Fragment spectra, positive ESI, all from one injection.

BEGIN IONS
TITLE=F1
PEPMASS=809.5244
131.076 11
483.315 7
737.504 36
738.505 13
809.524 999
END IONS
Tentative composition C39H78NaO15+. This ion alone may not settle the call. Confidence 0.74. RT 6.6 min.
Peak formulas, by exact mass: 809.524: C39H78NaO15+ (precursor); 483.315: C23H47O10+

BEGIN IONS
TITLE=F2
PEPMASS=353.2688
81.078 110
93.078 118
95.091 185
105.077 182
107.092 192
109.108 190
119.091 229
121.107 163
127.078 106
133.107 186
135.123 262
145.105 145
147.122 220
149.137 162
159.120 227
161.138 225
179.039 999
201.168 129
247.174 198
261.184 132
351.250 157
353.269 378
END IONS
Tentative composition C21H37O4+. This scan alone may not settle the call. Much of the strong signal is not assigned to this ion. RT 6.4 min.

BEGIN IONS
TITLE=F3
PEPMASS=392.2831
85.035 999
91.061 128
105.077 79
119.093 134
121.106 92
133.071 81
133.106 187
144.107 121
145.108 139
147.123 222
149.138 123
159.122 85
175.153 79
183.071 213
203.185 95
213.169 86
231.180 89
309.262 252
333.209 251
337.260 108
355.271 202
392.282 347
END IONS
Tentative composition C23H38NO4+. Much of the strong signal is not assigned to this ion. RT 6.0 min.

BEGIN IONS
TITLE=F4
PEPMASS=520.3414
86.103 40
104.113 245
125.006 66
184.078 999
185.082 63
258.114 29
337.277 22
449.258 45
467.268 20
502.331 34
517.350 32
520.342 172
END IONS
C26H51NO7P+; most likely C26H50NO7P as [M+H]+. No structure assigned. Confidence 0.93. RT 6.4 min.
Peak formulas, by exact mass: 520.342: C26H51NO7P+ (precursor); 184.078: C12H10NO+

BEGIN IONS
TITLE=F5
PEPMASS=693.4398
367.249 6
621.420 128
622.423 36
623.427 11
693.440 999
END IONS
C33H66NaO13+; most likely C33H66O13 as [M+Na]+. No structure assigned. This ion alone may not settle the call. Confidence 0.76. RT 6.0 min.

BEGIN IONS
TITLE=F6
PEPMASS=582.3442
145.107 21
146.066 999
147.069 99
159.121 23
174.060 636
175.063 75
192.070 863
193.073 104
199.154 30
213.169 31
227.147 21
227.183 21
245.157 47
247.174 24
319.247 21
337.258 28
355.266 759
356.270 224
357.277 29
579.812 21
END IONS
Composition C34H48NO7+; not identified further. This scan alone may not settle the call. RT 6.3 min.

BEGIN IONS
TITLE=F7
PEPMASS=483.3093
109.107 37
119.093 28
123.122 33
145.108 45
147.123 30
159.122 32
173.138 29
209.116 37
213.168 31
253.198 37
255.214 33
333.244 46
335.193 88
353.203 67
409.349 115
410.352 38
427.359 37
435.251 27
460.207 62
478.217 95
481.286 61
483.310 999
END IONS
Small ions: 147.123 C5H15N4O+, 145.108 C5H13N4O+. Formula: undetermined. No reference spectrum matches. RT 5.9 min.

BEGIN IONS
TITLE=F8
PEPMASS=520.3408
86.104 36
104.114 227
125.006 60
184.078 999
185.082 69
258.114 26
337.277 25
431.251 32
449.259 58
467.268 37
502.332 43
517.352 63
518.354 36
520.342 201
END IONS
C26H51NO7P+; most likely C26H50NO7P as [M+H]+. No structure assigned. Likely class: Glycerophospholipids. Confidence 0.93. RT 6.4 min.
Peak formulas, by exact mass: 520.342: C26H51NO7P+ (precursor); 502.332: C26H49NO6P+ (loss of H2O); 184.078: C12H10NO+

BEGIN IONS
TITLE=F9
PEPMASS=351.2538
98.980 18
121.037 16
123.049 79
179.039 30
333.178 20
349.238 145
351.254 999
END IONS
Composition C19H36NaO4+; not identified further. This ion alone may not settle the call. RT 6.6 min.

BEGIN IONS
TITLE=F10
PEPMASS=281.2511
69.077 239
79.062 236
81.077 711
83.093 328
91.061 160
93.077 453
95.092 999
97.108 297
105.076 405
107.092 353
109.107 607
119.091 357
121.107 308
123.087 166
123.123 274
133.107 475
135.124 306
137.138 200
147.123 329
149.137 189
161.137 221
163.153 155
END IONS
Composition C18H33O2+; not identified further. Much of the strong signal is not assigned to this ion. RT 6.7 min.

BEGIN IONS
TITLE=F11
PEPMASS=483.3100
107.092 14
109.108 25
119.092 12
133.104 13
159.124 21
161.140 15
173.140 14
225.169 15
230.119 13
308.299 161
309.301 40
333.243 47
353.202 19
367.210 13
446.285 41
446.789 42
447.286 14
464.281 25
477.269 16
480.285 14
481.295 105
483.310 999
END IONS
Tentative composition C28H44NaO5+. This ion alone may not settle the call. RT 6.6 min.

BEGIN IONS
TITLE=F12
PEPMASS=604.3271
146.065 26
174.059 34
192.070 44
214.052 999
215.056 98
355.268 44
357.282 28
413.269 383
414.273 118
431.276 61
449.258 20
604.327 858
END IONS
Tentative composition C34H47NNaO7+. Confidence 0.64. RT 6.3 min.
Structure candidates for C34H47NO7 [M+Na]+, most likely first: CC(CCC(=O)O)C1CCC2C3C(O)CC4CC(OC(=O)CC5C(=O)Nc6ccccc65)CCC4(C)C3CC(O)C12C (in silico) (0.23); none of these (0.77)
Peak formulas, by exact mass: 604.327: C34H47NNaO7+ (precursor); 355.268: C24H35O2+; 214.052: C12H8NO3+

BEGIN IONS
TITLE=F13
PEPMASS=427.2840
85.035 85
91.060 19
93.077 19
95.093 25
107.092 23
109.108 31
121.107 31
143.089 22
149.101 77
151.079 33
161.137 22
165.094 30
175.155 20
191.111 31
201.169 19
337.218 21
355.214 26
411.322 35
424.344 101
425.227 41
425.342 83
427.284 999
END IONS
Composition C25H40NaO4+; not identified further. This ion alone may not settle the call. RT 6.7 min.

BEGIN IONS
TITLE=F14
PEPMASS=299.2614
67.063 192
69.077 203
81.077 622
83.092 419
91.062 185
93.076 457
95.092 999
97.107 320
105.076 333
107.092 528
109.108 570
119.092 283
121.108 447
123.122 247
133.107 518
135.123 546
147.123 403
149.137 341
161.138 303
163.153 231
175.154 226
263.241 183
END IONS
Composition C18H35O3+; not identified further. This ion alone may not settle the call. Much of the strong signal is not assigned to this ion. RT 6.8 min.

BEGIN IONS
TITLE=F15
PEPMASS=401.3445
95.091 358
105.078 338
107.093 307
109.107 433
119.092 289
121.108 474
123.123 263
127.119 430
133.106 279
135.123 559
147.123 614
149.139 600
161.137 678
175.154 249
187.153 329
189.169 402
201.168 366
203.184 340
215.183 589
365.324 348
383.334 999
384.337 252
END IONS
Composition C27H45O2+; not identified further. Much of the strong signal is not assigned to this ion. RT 5.9 min.

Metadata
Organism or sample type: Mus musculus
Mass spectrometer: impact
Time: day 7 post-infection
Health: Chagas disease (infected)
Latitude and longitude as deposited: 32.84 N, 117.26 W
Method: LC-MS C18 positive ESI, maXis Impact
Material: feces
Treatment: Trypanosoma cruzi infection (CL+Luc)
Extract: 50% methanol
Infection phase: post
Keywords: Chagas, fecal, Trypanosoma cruzi
Repository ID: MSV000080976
